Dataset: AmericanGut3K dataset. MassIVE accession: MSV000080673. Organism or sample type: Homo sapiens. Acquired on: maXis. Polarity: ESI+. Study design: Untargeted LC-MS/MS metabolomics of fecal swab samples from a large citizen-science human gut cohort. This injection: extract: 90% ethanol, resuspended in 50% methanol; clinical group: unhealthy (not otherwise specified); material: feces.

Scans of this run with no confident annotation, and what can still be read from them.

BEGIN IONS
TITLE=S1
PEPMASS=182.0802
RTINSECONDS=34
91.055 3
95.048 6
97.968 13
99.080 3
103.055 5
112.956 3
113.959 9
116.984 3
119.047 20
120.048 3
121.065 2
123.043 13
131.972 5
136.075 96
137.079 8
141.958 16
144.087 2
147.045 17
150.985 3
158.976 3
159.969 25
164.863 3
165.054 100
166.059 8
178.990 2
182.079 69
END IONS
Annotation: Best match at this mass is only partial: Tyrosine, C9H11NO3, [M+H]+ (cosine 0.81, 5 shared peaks). Ranked ion formulas (unconfirmed): C9H12NO3+ (score 0.79, explains 36%). If right, neutral C9H11NO3, [M+H]+. If C9H12NO3+: peaks explained: 165.054 C9H9O3+, 136.075 C8H10NO+, 123.043 C7H7O2+, 103.055 C8H7+. Losses from the precursor: NH3 to 165.054, CH2O2 to 136.075.

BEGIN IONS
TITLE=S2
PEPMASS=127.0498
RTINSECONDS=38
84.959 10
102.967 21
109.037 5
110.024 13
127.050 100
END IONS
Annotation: Likely formula C5H6N2O2 ([M+H]+, ion C5H7N2O2+).

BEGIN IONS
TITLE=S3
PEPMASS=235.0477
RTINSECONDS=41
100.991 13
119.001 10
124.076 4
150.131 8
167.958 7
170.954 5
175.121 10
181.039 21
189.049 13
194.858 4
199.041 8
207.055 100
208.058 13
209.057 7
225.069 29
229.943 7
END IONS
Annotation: Likely metal adduct ion. This scan alone may not settle the call. Estimated probability 0.78.
